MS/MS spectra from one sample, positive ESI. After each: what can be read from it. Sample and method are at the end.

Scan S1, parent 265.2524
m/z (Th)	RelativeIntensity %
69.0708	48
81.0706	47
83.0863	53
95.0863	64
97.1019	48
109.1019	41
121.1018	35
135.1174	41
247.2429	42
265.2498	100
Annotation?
Precursor loses H2O to 247.2429. By mass alone: 135.1174 C10H15+, 121.1018 C9H13+, 109.1019 C8H13+, 97.1019 C7H13+, 95.0863 C7H11+, 83.0863 C6H11+, 81.0706 C6H9+. No confident formula. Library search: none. Retention time: 13.1 min.

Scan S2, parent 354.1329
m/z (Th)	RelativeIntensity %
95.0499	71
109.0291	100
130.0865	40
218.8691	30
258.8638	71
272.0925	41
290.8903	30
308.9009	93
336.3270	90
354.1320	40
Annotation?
By mass alone: 130.0865 C6H12NO2+, 109.0291 C6H5O2+, 95.0499 C6H7O+. No confident formula. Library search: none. Retention time: 13.1 min.

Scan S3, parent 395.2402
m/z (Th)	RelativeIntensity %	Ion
81.0704	15	C6H9+
95.0862	18	C7H11+
112.0398	54
147.1169	12	C11H15+
161.1330	14	C12H17+
187.0876	23
195.0999	56	C9H16NaO3+
335.2200	49	C18H32NaO4+ loss of C2H4O2
378.2658	34
395.2430	100	C20H36NaO6+ precursor
Which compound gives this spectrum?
C20H36NaO6+; most likely C20H36O6 as [M+Na]+. No structure assigned. Estimated probability 0.81. Retention time: 13.1 min.

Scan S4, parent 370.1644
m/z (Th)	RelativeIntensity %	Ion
81.0707	47	C6H9+
83.0863	34	C6H11+
95.0863	68	C7H11+
109.1019	66	C8H13+
123.1175	33	C9H15+
135.1174	61	C10H15+
147.1173	100	C11H15+
149.1331	33	C11H17+
161.1331	79	C12H17+
175.1489	34	C13H19+ loss of C8H5NO5
Identity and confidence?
Ion formula probably C21H24NO5+. Another ion of the same compound would help confirm this. Estimated probability 0.69. Retention time: 13.2 min.

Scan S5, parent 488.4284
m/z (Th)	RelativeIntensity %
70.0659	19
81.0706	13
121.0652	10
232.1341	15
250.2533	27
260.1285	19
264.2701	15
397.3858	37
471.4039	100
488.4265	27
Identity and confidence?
Precursor loses NH3 to 471.4039. By mass alone: 121.0652 C8H9O+, 81.0706 C6H9+, 70.0659 C4H8N+. Tentative formulas, best first: C32H58NS+, score 0.15. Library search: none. Retention time: 13.2 min.

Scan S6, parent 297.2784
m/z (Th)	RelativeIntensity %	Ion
69.0706	68	C5H9+
71.0865	73	C5H11+
81.0707	98	C6H9+
83.0863	74	C6H11+
95.0863	100	C7H11+
97.1021	55	C7H13+
99.0810	57	C6H11O+ loss of C13H26O
135.1170	55	C10H15+ loss of C9H22O2
184.1000	64
256.2650	57
Annotation?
C19H37O2+; most likely C19H36O2 as [M+H]+. No structure assigned. Estimated probability 0.70. Retention time: 13.2 min.

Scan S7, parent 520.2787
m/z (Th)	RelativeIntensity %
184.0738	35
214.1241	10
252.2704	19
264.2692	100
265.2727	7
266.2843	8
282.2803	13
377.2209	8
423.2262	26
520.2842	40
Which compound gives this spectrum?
No confident formula. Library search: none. Retention time: 13.2 min.

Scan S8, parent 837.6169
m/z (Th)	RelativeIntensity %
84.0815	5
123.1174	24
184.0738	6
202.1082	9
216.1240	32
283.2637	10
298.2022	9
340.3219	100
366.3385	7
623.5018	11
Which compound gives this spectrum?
By mass alone: 123.1174 C9H15+, 84.0815 C5H10N+. No confident formula. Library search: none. Retention time: 13.2 min.

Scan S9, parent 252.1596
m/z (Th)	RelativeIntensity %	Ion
73.0654	7	C4H9O+ loss of C10H13NO2
86.0971	16	C5H12N+ loss of C9H10O3
108.0452	17	C6H6NO+ loss of C8H16O2
162.0920	100	C10H12NO+ loss of C4H10O2
180.1021	14	C10H14NO2+ loss of C4H8O
210.0764	11
211.1452	33
234.0762	7
234.1142	14
252.1605	8	C14H22NO3+ precursor
Which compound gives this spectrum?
C14H22NO3+; most likely C14H21NO3 as [M+H]+. No structure assigned. Estimated probability 0.78. Retention time: 13.2 min.
Ranked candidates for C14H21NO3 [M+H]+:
0.10 Fusaricate I, CCCCc1ccc(C(=O)OC(C)C(C)O)nc1
0.90 not listed

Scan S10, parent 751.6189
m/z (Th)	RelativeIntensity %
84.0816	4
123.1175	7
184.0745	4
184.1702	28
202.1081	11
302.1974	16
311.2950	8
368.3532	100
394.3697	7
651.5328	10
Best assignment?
By mass alone: 123.1175 C9H15+. Tentative formulas, best first: C44H83N2O7+, score 0.47. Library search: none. Retention time: 13.2 min.

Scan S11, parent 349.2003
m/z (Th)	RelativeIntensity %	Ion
60.0453	6
93.0704	3
137.0963	4
192.1388	2
201.1030	3
285.1863	4	C19H25O2+ loss of CH2O2 + H2O
303.1967	100	C19H27O3+ loss of CH2O2
304.2003	7
331.1904	2
349.1995	22	C20H29O5+ precursor
Identity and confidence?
C20H29O5+; most likely C20H28O5 as [M+H]+. No structure assigned. A better scan would help confirm this. Estimated probability 0.84. Retention time: 13.2 min.
Ranked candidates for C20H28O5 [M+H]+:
0.06 Gibberellin A53, C=C1CC23CC1(O)CCC2C1(C)CCCC(C)(C(=O)O)C1C3C(=O)O
0.05 CC1CCC2(C)C(C(=O)O)=CCCC2C1(C)CCc1cc(O)oc1O
0.04 C=C1CC23CC1CCC2C1(CO)CCCC(C)(C(=O)O)C1C3C(=O)O
0.85 not listed

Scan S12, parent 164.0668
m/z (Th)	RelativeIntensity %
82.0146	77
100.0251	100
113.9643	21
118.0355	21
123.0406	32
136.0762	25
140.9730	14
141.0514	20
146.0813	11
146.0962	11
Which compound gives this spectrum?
No confident formula. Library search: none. Retention time: 13.2 min.

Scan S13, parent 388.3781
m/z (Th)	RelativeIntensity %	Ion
86.0606	10	C4H8NO+
102.0555	7	C4H8NO2+
175.0163	9
298.3115	55	C19H40NO+ loss of C4H10O2
316.3222	8	C19H42NO2+ loss of C4H8O
331.1317	9
332.1355	33
348.1219	13
370.3683	8
388.3802	100	C23H50NO3+ precursor
What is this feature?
Ion formula probably C23H50NO3+. Estimated probability 0.58. Retention time: 13.2 min.

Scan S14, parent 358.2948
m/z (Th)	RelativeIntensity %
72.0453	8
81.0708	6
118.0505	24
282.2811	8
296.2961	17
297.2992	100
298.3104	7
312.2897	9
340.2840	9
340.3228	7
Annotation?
Ion formula probably C20H40NO4+. Some main peaks are unassigned, so the spectrum may be mixed. Retention time: 13.2 min.

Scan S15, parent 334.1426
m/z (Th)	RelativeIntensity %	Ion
57.0704	2
95.0862	5	C7H11+
211.0763	2
223.1728	3
288.1389	100	C20H18NO+ loss of CH2O2
288.1955	3
289.1409	5
290.0828	25	C18H12NO3+ loss of C3H8
317.1299	4
334.1440	4	C21H20NO3+ precursor
Which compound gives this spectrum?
Ion formula probably C21H20NO3+. Estimated probability 0.65. Retention time: 13.2 min.

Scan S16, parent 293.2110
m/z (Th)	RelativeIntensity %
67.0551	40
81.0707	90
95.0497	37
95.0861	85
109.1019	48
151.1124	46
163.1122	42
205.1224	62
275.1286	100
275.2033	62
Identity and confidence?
By mass alone: 163.1122 C11H15O+, 151.1124 C10H15O+, 109.1019 C8H13+, 95.0861 C7H11+, 95.0497 C6H7O+, 81.0707 C6H9+, 67.0551 C5H7+. No confident formula. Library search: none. Retention time: 13.2 min.

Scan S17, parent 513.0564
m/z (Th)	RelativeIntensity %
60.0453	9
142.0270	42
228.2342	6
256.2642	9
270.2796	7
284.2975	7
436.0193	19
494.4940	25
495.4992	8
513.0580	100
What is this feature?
No confident formula. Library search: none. Retention time: 13.2 min.

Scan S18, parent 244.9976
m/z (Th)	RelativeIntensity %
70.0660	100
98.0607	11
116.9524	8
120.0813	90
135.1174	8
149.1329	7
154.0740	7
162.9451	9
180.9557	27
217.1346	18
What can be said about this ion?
No confident formula. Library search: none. Retention time: 13.2 min.

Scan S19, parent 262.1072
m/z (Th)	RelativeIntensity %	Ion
57.0707	22	C4H9+
81.0706	22	C6H9+ loss of C8H7NO4
94.0295	100	C5H4NO+ loss of C9H12O3
109.1013	23	C8H13+ loss of C6H3NO4
135.0441	23	C8H7O2+ loss of C6H9NO2
151.0752	45	C9H11O2+ loss of C5H5NO2
202.0867	64	C12H12NO2+ loss of C2H4O2
244.0962	51
244.1195	20
262.1082	57	C14H16NO4+ precursor
Identity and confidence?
Ion formula probably C14H16NO4+. A better scan would help confirm this. Estimated probability 0.75. Retention time: 13.2 min.

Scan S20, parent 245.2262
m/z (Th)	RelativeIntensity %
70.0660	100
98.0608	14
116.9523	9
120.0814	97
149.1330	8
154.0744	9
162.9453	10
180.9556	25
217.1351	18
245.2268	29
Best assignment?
By mass alone: 149.1330 C11H17+. No confident formula. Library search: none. Retention time: 13.2 min.

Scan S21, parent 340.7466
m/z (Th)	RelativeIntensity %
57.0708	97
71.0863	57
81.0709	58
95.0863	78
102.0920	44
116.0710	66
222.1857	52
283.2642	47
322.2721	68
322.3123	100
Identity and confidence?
By mass alone: 116.0710 C5H10NO2+, 102.0920 C5H12NO+, 95.0863 C7H11+, 71.0863 C5H11+. No confident formula. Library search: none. Retention time: 13.2 min.

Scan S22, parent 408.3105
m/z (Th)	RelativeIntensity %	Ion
95.0860	3	C7H11+
98.9846	3
108.0448	7	C6H6NO+
110.0719	3
124.0397	8	C6H6NO2+
126.0556	10	C6H8NO2+
155.0113	4
290.1550	8
390.3017	3	C24H40NO3+ loss of H2O
408.3145	100	C24H42NO4+ precursor
What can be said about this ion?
C24H42NO4+; most likely C24H41NO4 as [M+H]+. No structure assigned. Estimated probability 0.89. Retention time: 13.2 min.

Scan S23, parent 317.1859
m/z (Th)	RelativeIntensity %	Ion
98.9849	41
106.0870	25	C4H12NO2+
109.0290	24	C6H5O2+
218.0824	25	C12H12NO3+ loss of C6H13N
274.1092	22
274.1689	42	C16H22N2O2+•
289.1917	39	C17H25N2O2+ loss of CO
299.3152	41
300.1236	35
317.1852	100	C18H25N2O3+ precursor
Identity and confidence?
Ion formula probably C18H25N2O3+. This spectrum alone may not be enough to confirm it. Estimated probability 0.71. Retention time: 13.2 min.
Ranked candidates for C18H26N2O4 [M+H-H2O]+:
0.22 Simplicilliumtide H, CCC(C)C(NC(C)=O)C(=O)N(C)C(Cc1ccccc1)C(=O)O
0.03 CC(=O)NC(CC(C)C)C(=O)N(C)C(Cc1ccccc1)C(=O)O (in silico)
0.75 not listed

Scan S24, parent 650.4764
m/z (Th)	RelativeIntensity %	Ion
57.0708	37	C4H9+
71.0864	34	C5H11+
81.0707	39	C6H9+
95.0862	46	C7H11+
97.1021	26	C7H13+
109.1018	26	C8H13+
235.9896	50
508.5109	33	C33H66NO2+ loss of CH3O6P
509.4538	92
509.5154	100
Which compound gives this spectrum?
The ion is C34H69NO8P+. Class: Glycerophospholipids. Estimated probability 1.00. Retention time: 13.2 min.

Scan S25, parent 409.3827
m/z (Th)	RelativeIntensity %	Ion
95.0863	42	C7H11+
109.1018	41	C8H13+
149.1331	36	C11H17+
203.1807	25	C15H23+
257.0840	45
319.2256	49
349.2719	48
351.1636	56
368.1771	51
369.1737	100
Identity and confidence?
Ion formula probably C30H49+. Estimated probability 0.89. Retention time: 13.2 min.

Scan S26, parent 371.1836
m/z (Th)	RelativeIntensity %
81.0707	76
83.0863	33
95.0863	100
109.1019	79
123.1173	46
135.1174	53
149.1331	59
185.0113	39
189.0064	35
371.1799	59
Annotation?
By mass alone: 149.1331 C11H17+, 135.1174 C10H15+, 123.1173 C9H15+, 109.1019 C8H13+, 95.0863 C7H11+, 83.0863 C6H11+, 81.0707 C6H9+. No confident formula. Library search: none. Retention time: 13.2 min.

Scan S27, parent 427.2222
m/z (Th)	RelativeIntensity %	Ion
97.0657	26	C6H9O+
109.0657	20	C7H9O+
123.1173	20	C9H15+
165.0919	18	C10H13O2+
236.1659	22	C14H22NO2+ loss of C10H9NO3
268.1336	18	C17H18NO2+ loss of C7H13NO3
270.1496	100	C17H20NO2+ loss of C7H11NO3
381.2191	77	C23H29N2O3+ loss of CH2O2
385.3480	22
386.3523	23
Which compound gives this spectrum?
C24H31N2O5+; most likely C24H30N2O5 as [M+H]+. No structure assigned. Estimated probability 0.87. Retention time: 13.2 min.

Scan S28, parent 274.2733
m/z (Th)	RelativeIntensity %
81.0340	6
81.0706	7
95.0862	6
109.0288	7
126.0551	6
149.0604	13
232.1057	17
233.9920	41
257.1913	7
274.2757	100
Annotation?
No confident formula. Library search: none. Retention time: 13.2 min.

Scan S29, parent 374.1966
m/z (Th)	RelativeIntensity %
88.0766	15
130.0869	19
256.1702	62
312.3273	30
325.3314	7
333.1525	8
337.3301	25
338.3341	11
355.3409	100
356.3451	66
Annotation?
By mass alone: 130.0869 C6H12NO2+, 88.0766 C4H10NO+. No confident formula. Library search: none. Retention time: 13.3 min.

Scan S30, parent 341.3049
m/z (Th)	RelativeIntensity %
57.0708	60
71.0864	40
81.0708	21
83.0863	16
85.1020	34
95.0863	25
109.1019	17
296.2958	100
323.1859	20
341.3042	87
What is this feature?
By mass alone: 109.1019 C8H13+, 95.0863 C7H11+, 85.1020 C6H13+, 83.0863 C6H11+. No confident formula. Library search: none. Retention time: 13.3 min.

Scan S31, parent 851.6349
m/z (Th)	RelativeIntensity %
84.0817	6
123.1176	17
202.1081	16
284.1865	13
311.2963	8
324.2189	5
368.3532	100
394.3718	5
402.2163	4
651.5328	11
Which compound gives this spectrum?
By mass alone: 123.1176 C9H15+, 84.0817 C5H10N+. No confident formula. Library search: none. Retention time: 13.3 min.

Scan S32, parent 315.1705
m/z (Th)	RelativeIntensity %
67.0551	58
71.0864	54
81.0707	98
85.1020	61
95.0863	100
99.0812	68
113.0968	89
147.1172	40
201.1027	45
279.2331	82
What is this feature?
Tentative formulas, best first: C18H23N2O3+, score 0.57. If right, neutral C18H22N2O3, [M+H]+. Assuming C18H23N2O3+: peaks explained: 201.1027 C12H13N2O+, 147.1172 C11H15+, 113.0968 C7H13O+, 99.0812 C6H11O+, 95.0863 C7H11+, 85.1020 C6H13+, 81.0707 C6H9+, 71.0864 C5H11+, 67.0551 C5H7+. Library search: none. Retention time: 13.3 min.

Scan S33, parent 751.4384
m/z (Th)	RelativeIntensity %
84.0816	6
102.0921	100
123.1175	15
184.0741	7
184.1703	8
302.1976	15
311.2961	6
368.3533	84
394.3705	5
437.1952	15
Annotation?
By mass alone: 123.1175 C9H15+, 102.0921 C5H12NO+, 84.0816 C5H10N+. No confident formula. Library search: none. Retention time: 13.3 min.

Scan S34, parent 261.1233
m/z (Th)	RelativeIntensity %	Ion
81.0707	34	C6H9+ loss of C8H8N2O3
95.0864	33	C7H11+ loss of C7H6N2O3
107.0863	29	C8H11+ loss of C6H6N2O3
120.0814	49	C8H10N+ loss of C6H7NO3
121.1016	33	C9H13+ loss of C5H4N2O3
133.1017	41	C10H13+ loss of C4H4N2O3
135.1174	32	C10H15+ loss of C4H2N2O3
147.1173	75	C11H15+ loss of C3H2N2O3
149.1331	31	C11H17+ loss of C3N2O3
243.2115	100
What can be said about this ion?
Ion formula probably C14H17N2O3+. Estimated probability 0.56. Retention time: 13.3 min.

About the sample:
Source given for the study: cereal vinegar sediment (food)
Instrument: Q Exactive HF-X
Study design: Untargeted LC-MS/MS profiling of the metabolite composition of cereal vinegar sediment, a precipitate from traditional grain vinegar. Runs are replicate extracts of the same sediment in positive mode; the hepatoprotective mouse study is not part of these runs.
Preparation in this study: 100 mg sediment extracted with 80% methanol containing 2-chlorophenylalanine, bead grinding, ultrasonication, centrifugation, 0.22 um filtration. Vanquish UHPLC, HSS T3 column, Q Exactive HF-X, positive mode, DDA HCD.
Sample metadata: method: positive mode, HSS T3, Q Exactive HF-X; extract: 80% methanol; material: cereal vinegar sediment
Data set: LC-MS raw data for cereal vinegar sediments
Tags: cereal vinegar sediment, LC-MS
